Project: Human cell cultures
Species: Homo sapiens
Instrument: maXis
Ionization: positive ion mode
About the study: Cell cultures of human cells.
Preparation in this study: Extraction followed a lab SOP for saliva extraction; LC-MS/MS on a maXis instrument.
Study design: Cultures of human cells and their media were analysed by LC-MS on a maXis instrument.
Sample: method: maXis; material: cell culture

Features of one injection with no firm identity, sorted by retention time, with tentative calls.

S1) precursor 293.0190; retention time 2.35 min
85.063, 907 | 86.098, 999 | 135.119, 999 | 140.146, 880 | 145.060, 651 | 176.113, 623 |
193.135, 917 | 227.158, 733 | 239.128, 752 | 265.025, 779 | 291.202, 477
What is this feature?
Composition C9H10N4NaO2S2+; not identified further. This ion alone may not settle the call.

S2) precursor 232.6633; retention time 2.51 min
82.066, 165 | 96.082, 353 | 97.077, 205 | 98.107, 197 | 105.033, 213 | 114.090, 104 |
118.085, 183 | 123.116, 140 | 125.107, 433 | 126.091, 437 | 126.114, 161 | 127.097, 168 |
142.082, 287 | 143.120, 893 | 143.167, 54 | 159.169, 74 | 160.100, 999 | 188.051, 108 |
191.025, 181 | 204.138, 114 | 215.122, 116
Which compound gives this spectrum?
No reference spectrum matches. Formula: undetermined.

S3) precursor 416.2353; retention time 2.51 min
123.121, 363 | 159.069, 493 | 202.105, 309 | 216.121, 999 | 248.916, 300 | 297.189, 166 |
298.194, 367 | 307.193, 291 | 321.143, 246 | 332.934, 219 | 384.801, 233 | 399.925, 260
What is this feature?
Best ion formula, uncertain: C20H34NO8+. A better scan would help confirm this.

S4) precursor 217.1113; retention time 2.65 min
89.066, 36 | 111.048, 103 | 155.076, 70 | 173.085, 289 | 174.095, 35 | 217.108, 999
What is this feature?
Composition C10H17O5+; not identified further. A better scan would help confirm this.

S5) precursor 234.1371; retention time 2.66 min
111.044, 22 | 112.079, 52 | 114.091, 39 | 118.091, 55 | 126.092, 102 | 143.117, 35 |
144.093, 68 | 155.074, 59 | 157.088, 53 = C8H13O3+ loss of C2H7NO2 | 160.099, 45 = C7H14NO3+ loss of C3H6O2 | 161.108, 42 | 173.080, 136 = C8H13O4+ loss of C2H7NO |
174.083, 55 | 215.153, 37 | 216.144, 20 | 217.108, 999 = C10H17O5+ loss of NH3 | 218.111, 90 | 234.140, 39
Best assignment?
Tentatively Lactone G (AA-DEG), O=C1CCCCC(=O)OCCOCCO1 (C10H16O5, [M+NH4]+). A better scan would help confirm this.
Structure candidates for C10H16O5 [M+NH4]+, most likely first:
Lactone G (AA-DEG), O=C1CCCCC(=O)OCCOCCO1, p=0.60
6-(2-ethenoxyethoxy)-6-oxohexanoic acid, C=COCCOC(=O)CCCCC(=O)O, p=0.03
other, p=0.37

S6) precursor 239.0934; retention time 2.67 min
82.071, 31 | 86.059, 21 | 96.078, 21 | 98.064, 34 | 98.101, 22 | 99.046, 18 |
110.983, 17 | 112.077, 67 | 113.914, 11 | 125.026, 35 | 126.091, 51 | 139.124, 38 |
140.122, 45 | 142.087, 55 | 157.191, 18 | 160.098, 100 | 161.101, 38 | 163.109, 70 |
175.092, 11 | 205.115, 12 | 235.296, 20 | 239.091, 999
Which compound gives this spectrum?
Best ion formula, uncertain: C10H16NaO5+. This ion alone may not settle the call.

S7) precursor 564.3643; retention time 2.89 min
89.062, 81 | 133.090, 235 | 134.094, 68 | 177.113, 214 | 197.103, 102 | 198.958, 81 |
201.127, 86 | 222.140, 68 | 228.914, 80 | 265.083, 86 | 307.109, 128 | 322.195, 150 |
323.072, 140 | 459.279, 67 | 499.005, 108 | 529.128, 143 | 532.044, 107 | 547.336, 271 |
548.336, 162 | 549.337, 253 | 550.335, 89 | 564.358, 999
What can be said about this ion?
Best ion formula, uncertain: C24H54NO13+.

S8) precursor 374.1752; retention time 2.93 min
116.071, 999 = C5H10NO2+ | 208.098, 185 = C11H14NO3+ | 231.111, 350 | 241.107, 112 = C12H17O5+ | 258.053, 28 | 273.104, 98 = C18H13N2O+ |
307.123, 68 | 313.061, 44 | 372.224, 51
Identity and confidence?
Best ion formula, uncertain: C19H24N3O5+. A better scan would help confirm this.
Structure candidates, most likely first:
O=C1CCC(C(=O)NC(Cc2ccccc2)C(=O)N2CCCC2C(=O)O)N1 as [M+H]+, p=0.43
Glu-Phe-Pro, NC(CCC(=O)O)C(=O)NC(Cc1ccccc1)C(=O)N1CCCC1C(=O)O as [M+H-H2O]+, p=0.05
other, p=0.52
